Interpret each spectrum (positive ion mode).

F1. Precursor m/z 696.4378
89.0598, 1000 [C4H9O2+ from *CCOCCO]
133.0860, 547 [C6H13O3+ from *CCOCCOCCO]
87.0442, 163 [C4H7O2+]
177.1122, 140 [C8H17O4+ from *CCOCCOCCOCCO]
131.0703, 45 [C6H11O3+]
90.0631, 36
134.0894, 32
175.0966, 28
73.0651, 25
221.1388, 21
Assignment: [M+NH4]+ of C30H62O16, probably HO-PEG15-OH, OCCOCCOCCOCCOCCOCCOCCOCCOCCOCCOCCOCCOCCOCCOCCO. Confidence 0.89. Eluted at 2.2 min.
Chance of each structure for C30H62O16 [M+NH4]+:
- HO-PEG15-OH, OCCOCCOCCOCCOCCOCCOCCOCCOCCOCCOCCOCCOCCOCCOCCO (0.89)
- something else (0.11)

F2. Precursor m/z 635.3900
89.0598, 1000 [C4H9O2+ from *CCOCCO]
133.0860, 514 [C6H13O3+ from *CCOCCOCCO]
87.0442, 165 [C4H7O2+]
103.0390, 123 [C4H7O3+]
177.1122, 98 [C8H17O4+ from *CCOCCOCCOCCO]
131.0704, 42 [C6H11O3+]
90.0632, 32
134.0895, 28
99.0443, 24
447.3468, 21
Assignment: [M+H]+ of C28H58O15, probably HO-PEG14-OH, OCCOCCOCCOCCOCCOCCOCCOCCOCCOCCOCCOCCOCCOCCO. Confidence 0.83. Eluted at 2.2 min.
Chance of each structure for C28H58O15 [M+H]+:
- HO-PEG14-OH, OCCOCCOCCOCCOCCOCCOCCOCCOCCOCCOCCOCCOCCOCCO (0.83)
- something else (0.17)

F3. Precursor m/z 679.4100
89.0598, 1000 [C4H9O2+ from *CCOCCO]
133.0860, 547 [C6H13O3+ from *CCOCCOCCO]
103.0390, 245 [C4H7O3+]
99.0441, 188 [C5H7O2+]
87.0442, 188 [C4H7O2+]
177.1121, 123 [C8H17O4+ from *CCOCCOCCOCCO]
137.0597, 63 [C8H9O2+]
131.0704, 50 [C6H11O3+]
73.0287, 37
73.0651, 36
90.0630, 35
447.3462, 29
147.0654, 27
175.0965, 27
107.0702, 26
134.0895, 26
117.0544, 24
Assignment: [M+H]+ of C30H62O16, probably HO-PEG15-OH, OCCOCCOCCOCCOCCOCCOCCOCCOCCOCCOCCOCCOCCOCCOCCO. Class: Organooxygen compounds. Confidence 0.84. Eluted at 2.2 min.
Chance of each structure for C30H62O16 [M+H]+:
- HO-PEG15-OH, OCCOCCOCCOCCOCCOCCOCCOCCOCCOCCOCCOCCOCCOCCOCCO (0.84)
- something else (0.16)

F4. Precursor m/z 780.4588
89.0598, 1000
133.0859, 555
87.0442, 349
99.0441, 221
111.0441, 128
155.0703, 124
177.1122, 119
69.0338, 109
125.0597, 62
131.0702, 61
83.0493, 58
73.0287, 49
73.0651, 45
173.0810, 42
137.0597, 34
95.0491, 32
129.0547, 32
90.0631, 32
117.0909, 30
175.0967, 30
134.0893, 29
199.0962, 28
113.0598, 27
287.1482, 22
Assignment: By mass alone: 89.0598 C4H9O2+, 87.0442 C4H7O2+. Possible markers: 89.0598 (polyethylene glycol unit). Eluted at 2.2 min.

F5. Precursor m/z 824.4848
89.0598, 1000 [C4H9O2+]
133.0860, 519 [C6H13O3+]
87.0442, 351 [C4H7O2+]
99.0441, 212 [C5H7O2+]
155.0703, 126 [C8H11O3+]
111.0441, 122 [C6H7O2+]
177.1123, 120 [C8H17O4+]
69.0339, 110 [C4H5O+]
125.0598, 58 [C7H9O2+]
131.0704, 57 [C6H11O3+]
83.0493, 57 [C5H7O+]
73.0287, 51 [C3H5O2+]
73.0651, 36
173.0809, 35
90.0632, 34
129.0547, 33
117.0911, 33
137.0596, 31
134.0892, 30
175.0964, 30
113.0597, 26
95.0492, 26
199.0966, 25
Assignment: Tentative composition C36H74NO19+. Confidence 0.59. Eluted at 2.3 min.
Chance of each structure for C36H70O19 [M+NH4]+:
- OCCOCCOCCOCCOCCOCCOCCOCCOC1COC2C(OCCOCCOCCOCCOCCOCCOCCO)COC12 (in silico) (0.09)
- OCCOCCOCCOCCOCCOCCOCCOCCOCCOC1COC2C(OCCOCCOCCOCCOCCOCCO)COC12 (in silico) (0.03)
- something else (0.88)

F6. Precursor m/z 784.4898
89.0598, 1000 [C4H9O2+ from *CCOCCO]
133.0860, 536 [C6H13O3+ from *CCOCCOCCO]
87.0442, 203 [C4H7O2+]
177.1123, 124 [C8H17O4+ from *CCOCCOCCOCCO]
131.0704, 48 [C6H11O3+]
90.0631, 38
134.0893, 31
73.0651, 26
175.0967, 25
117.0912, 23
Assignment: [M+NH4]+ of C34H70O18, probably HO-PEG17-OH, OCCOCCOCCOCCOCCOCCOCCOCCOCCOCCOCCOCCOCCOCCOCCOCCOCCO. Confidence 0.87. Eluted at 2.3 min.
Chance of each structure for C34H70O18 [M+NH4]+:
- HO-PEG17-OH, OCCOCCOCCOCCOCCOCCOCCOCCOCCOCCOCCOCCOCCOCCOCCOCCOCCO (0.87)
- something else (0.13)

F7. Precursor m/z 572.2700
167.0704, 1000 [C9H11O3+]
89.0598, 459 [C4H9O2+]
133.0859, 259 [C6H13O3+]
193.0859, 237 [C11H13O3+]
163.0755, 202 [C10H11O2+]
405.1907, 171 [C22H29O7+ loss of C5H13NO5]
87.0442, 118 [C4H7O2+]
355.1544, 91
181.0860, 85 [C10H13O3+]
168.0739, 81
387.1803, 79
161.0599, 67 [C10H9O2+]
111.0440, 56 [C6H7O2+]
179.0703, 50 [C10H11O3+]
177.1122, 48 [C8H17O4+]
177.0910, 46 [C11H13O2+]
233.1173, 46 [C14H17O3+]
137.0596, 44 [C8H9O2+]
406.1942, 42
131.0492, 41 [C9H7O+]
237.1121, 40
181.0499, 39
151.0754, 39
187.0754, 34
194.0894, 31
107.0493, 29
73.0287, 28
219.1016, 27
Assignment: [M+NH4]+ of C27H38O12; a weak lead is Ssioriside, COc1cc(CC(CO)C(COC2OCC(O)C(O)C2O)Cc2cc(OC)c(O)c(OC)c2)cc(OC)c1O or something close to it. Class: Lignan glycosides. Confidence 0.65. Eluted at 2.2 min.
Chance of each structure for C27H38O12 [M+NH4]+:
- Ssioriside, COc1cc(CC(CO)C(COC2OCC(O)C(O)C2O)Cc2cc(OC)c(O)c(OC)c2)cc(OC)c1O (0.65)
- something else (0.35)

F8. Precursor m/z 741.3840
89.0598, 1000 [C4H9O2+]
741.3884, 887 [C32H62NaO17+ (precursor)]
133.0860, 554 [C6H13O3+]
87.0442, 227 [C4H7O2+]
177.1120, 126 [C8H17O4+]
90.0631, 112
447.3486, 37
99.0442, 37
134.0897, 34
131.0702, 30
91.0639, 28
88.0478, 26
155.0700, 25
Assignment: C32H62NaO17+; most likely C32H62O17 as [M+Na]+. No structure assigned. This ion alone may not settle the call. Confidence 0.71. Eluted at 2.2 min.

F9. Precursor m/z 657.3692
657.3673, 1000 [C28H58NaO15+ (precursor)]
89.0598, 112 [C4H9O2+ from *CCOCCO]
133.0858, 55 [C6H13O3+ from *CCOCCOCCO]
90.0632, 34
181.0493, 32 [C9H9O4+]
134.0893, 22
107.0491, 22 [C7H7O+]
137.0601, 12 [C8H9O2+]
135.0906, 11
87.0442, 8 [C4H7O2+]
151.0386, 7 [C8H7O3+]
91.0641, 6
107.0863, 6 [C8H11+]
177.1120, 6 [C8H17O4+ from *CCOCCOCCOCCO]
Assignment: [M+Na]+ of C28H58O15, probably HO-PEG14-OH, OCCOCCOCCOCCOCCOCCOCCOCCOCCOCCOCCOCCOCCOCCO. This ion alone may not settle the call. Confidence 0.75. Eluted at 2.2 min.

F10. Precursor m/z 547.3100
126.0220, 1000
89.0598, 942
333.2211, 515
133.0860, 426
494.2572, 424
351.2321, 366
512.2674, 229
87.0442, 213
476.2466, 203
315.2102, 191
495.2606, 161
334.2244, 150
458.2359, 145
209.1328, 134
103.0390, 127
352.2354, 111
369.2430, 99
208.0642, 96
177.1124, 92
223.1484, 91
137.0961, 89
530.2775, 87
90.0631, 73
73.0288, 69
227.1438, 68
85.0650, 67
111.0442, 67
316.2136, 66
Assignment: By mass alone: 103.0390 C4H7O3+, 89.0598 C4H9O2+, 87.0442 C4H7O2+, 73.0288 C3H5O2+. Possible markers: 89.0598 (polyethylene glycol unit). Eluted at 2.3 min.

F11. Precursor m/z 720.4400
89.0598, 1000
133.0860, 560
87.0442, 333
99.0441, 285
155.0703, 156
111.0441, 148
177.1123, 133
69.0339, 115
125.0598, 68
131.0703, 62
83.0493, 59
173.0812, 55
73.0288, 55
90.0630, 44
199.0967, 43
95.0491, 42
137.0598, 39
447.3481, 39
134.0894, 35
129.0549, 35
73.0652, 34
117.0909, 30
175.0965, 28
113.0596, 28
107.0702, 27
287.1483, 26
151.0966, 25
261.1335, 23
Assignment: By mass alone: 89.0598 C4H9O2+, 87.0442 C4H7O2+, 73.0288 C3H5O2+. Possible markers: 89.0598 (polyethylene glycol unit). Eluted at 2.2 min.

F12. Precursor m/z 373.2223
135.1168, 1000 [C10H15+]
211.1694, 837 [C13H23O2+ loss of C6H10O5]
109.1012, 767 [C8H13+]
193.1588, 643 [C13H21O+ loss of C6H12O6]
175.1482, 537 [C13H19+ loss of C6H14O7]
119.0856, 374 [C9H11+]
95.0856, 196 [C7H11+]
133.1012, 195 [C10H13+]
137.0961, 152 [C9H13O+]
121.1012, 119 [C9H13+]
212.1726, 114
151.1482, 108 [C11H19+]
136.1202, 103
107.0856, 97 [C8H11+]
123.0805, 96 [C8H11O+]
194.1621, 90
176.1517, 80
149.1326, 71 [C11H17+]
81.0701, 69 [C6H9+]
69.0702, 69 [C5H9+]
110.1045, 67
151.1119, 66 [C10H15O+]
85.0286, 65 [C4H5O2+]
83.0493, 64 [C5H7O+]
109.0649, 60 [C7H9O+]
123.1169, 59 [C9H15+]
99.0804, 45 [C6H11O+]
83.0857, 39
Assignment: C19H33O7+; most likely C19H32O7 as [M+H]+. No structure assigned. Confidence 0.98. Eluted at 2.3 min.
Chance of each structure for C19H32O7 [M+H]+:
- CC1=CC(=O)CC(C)(C)C1CCC(C)OC1OC(CO)C(O)C(O)C1O (0.12)
- something else (0.88)

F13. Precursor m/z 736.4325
89.0598, 1000 [C4H9O2+]
133.0860, 543 [C6H13O3+]
87.0442, 318 [C4H7O2+]
99.0441, 250 [C5H7O2+]
155.0703, 147 [C8H11O3+]
111.0441, 138 [C6H7O2+]
69.0339, 115 [C4H5O+]
177.1123, 113 [C8H17O4+]
125.0597, 67 [C7H9O2+]
83.0493, 65 [C5H7O+]
131.0704, 49 [C6H11O3+]
173.0811, 45 [C8H13O4+]
73.0287, 45 [C3H5O2+]
90.0630, 37
129.0546, 37
134.0892, 35
95.0492, 32
199.0965, 32
73.0651, 32
137.0597, 31
117.0910, 29
175.0966, 27
113.0598, 26
Assignment: C32H66NO17+; most likely C32H62O17 as [M+NH4]+. No structure assigned. Confidence 0.88. Eluted at 2.2 min.
Chance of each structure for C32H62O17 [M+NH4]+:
- OCCOCCOCCOCCOCCOCCOCCOC1COC2C(OCCOCCOCCOCCOCCOCCO)COC12 (in silico) (0.12)
- something else (0.88)

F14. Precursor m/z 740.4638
89.0598, 1000 [C4H9O2+ from *CCOCCO]
133.0860, 564 [C6H13O3+ from *CCOCCOCCO]
87.0442, 184 [C4H7O2+]
177.1123, 141 [C8H17O4+ from *CCOCCOCCOCCO]
131.0704, 50 [C6H11O3+]
90.0631, 36
134.0894, 29
175.0965, 28
73.0651, 27
221.1389, 21
Assignment: [M+NH4]+ of C32H66O17, probably HO-PEG16-OH, OCCOCCOCCOCCOCCOCCOCCOCCOCCOCCOCCOCCOCCOCCOCCOCCO. Confidence 0.84. Eluted at 2.2 min.
Chance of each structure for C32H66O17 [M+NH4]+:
- HO-PEG16-OH, OCCOCCOCCOCCOCCOCCOCCOCCOCCOCCOCCOCCOCCOCCOCCOCCO (0.84)
- something else (0.16)

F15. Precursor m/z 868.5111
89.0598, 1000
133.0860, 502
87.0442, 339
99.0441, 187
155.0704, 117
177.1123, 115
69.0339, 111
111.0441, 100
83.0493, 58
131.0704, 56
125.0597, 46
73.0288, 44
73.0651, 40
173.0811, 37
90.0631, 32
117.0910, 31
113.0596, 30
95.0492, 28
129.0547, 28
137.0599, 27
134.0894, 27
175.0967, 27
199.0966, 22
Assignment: By mass alone: 89.0598 C4H9O2+, 87.0442 C4H7O2+. Possible markers: 89.0598 (polyethylene glycol unit). Eluted at 2.3 min.

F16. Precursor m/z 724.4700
89.0598, 1000 [C4H9O2+]
133.0859, 530 [C6H13O3+]
87.0442, 186 [C4H7O2+]
177.1122, 112 [C8H17O4+]
90.0630, 49
131.0703, 45 [C6H11O3+]
134.0893, 42
73.0651, 26
175.0966, 22
447.3466, 21
117.0910, 20
Assignment: Tentative composition C32H70NO16+. Confidence 0.59. Eluted at 2.2 min.
Chance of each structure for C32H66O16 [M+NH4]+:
- OCCOCCOCCOCCOCCOCCOCCOCCCCOCCOCCOCCOCCOCCOCCOCCO (in silico) (0.11)
- CCOCCOCCOCCOCCOCCOCCOCCOCCOCCOCCOCCOCCOCCOCCOCCO (0.04)
- something else (0.85)

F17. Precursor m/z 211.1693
109.1012, 1000 [C8H13+ loss of C5H10O2]
135.1168, 837 [C10H15+ loss of C3H8O2]
95.0856, 318 [C7H11+ loss of C6H12O2]
175.1482, 286 [C13H19+ loss of 2 H2O]
119.0856, 249
193.1587, 242 [C13H21O+ loss of H2O]
133.1012, 217 [C10H13+ loss of C3H10O2]
137.0961, 204 [C9H13O+ loss of C4H10O]
107.0856, 178 [C8H11+ loss of C5H12O2]
151.1482, 151 [C11H19+ loss of C2H4O2]
81.0701, 149 [C6H9+ loss of C7H14O2]
123.0805, 135 [C8H11O+ loss of C5H12O]
69.0702, 130 [C5H9+ loss of C8H14O2]
83.0493, 126 [C5H7O+ loss of C8H16O]
121.1013, 123 [C9H13+ loss of C4H10O2]
149.0598, 115
109.0649, 108 [C7H9O+ loss of C6H14O]
151.1119, 104 [C10H15O+ loss of C3H8O]
123.1168, 101 [C9H15+ loss of C4H8O2]
136.1202, 101
83.0857, 88 [C6H11+ loss of C7H12O2]
110.1046, 84
149.1326, 78 [C11H17+ loss of C2H6O2]
67.0546, 73 [C5H7+ loss of C8H16O2]
93.0699, 70 [C7H9+ loss of C6H14O2]
105.0335, 67
69.0339, 62 [C4H5O+ loss of C9H18O]
99.0805, 52 [C6H11O+ loss of C7H12O]
Assignment: C13H23O2+; most likely C13H22O2 as [M+H]+. No structure assigned. Confidence 0.83. Eluted at 2.3 min.

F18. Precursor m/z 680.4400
89.0598, 1000 [C4H9O2+]
133.0860, 538 [C6H13O3+]
87.0442, 172 [C4H7O2+]
177.1122, 127 [C8H17O4+]
90.0631, 52
131.0703, 44 [C6H11O3+]
134.0892, 41
73.0651, 24
175.0965, 23
Assignment: C30H66NO15+; most likely C30H62O15 as [M+NH4]+. No structure assigned. Confidence 0.87. Eluted at 2.2 min.
Chance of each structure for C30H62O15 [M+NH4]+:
- CCOCCOCCOCCOCCOCCOCCOCCOCCOCCOCCOCCOCCOCCOCCO (0.43)
- OCCOCCOCCOCCOCCOCCOCCCCOCCOCCOCCOCCOCCOCCOCCO (0.17)
- something else (0.40)

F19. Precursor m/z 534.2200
253.1949, 1000 [C19H25+]
279.2103, 957 [C21H27+]
211.0965, 954 [C11H15O4+]
157.1013, 562 [C12H13+]
89.0598, 509 [C4H9O2+]
186.0585, 501
159.1170, 449 [C12H15+]
297.2207, 418 [C21H29O+]
107.0855, 400 [C8H11+]
145.1013, 368 [C11H13+]
103.0754, 362 [C5H11O2+]
57.0340, 348 [C3H5O+]
133.1013, 330 [C10H13+]
351.1627, 326
59.0496, 309 [C3H7O+]
133.0860, 305 [C6H13O3+]
147.1169, 276 [C11H15+]
122.0270, 255
223.1483, 237 [C17H19+]
254.1986, 226
280.2137, 211
81.0701, 210 [C6H9+]
171.1167, 197 [C13H15+]
211.1483, 194 [C16H19+]
109.1013, 183 [C8H13+]
197.1327, 166 [C15H17+]
121.1012, 164 [C9H13+]
183.1169, 161 [C14H15+]
Assignment: C23H36NO13+; most likely C23H32O13 as [M+NH4]+. No structure assigned. A better scan would help confirm this. Confidence 0.80. Eluted at 2.2 min.

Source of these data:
Sample origin: Homo sapiens
MS platform: Q Exactive
Study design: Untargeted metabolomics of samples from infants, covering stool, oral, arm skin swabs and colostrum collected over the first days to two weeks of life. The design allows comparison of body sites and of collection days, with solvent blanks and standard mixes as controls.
Time: day 4
Material: feces
Method: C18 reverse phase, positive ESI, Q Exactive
Extract: ethanol-water (9:1)
MassIVE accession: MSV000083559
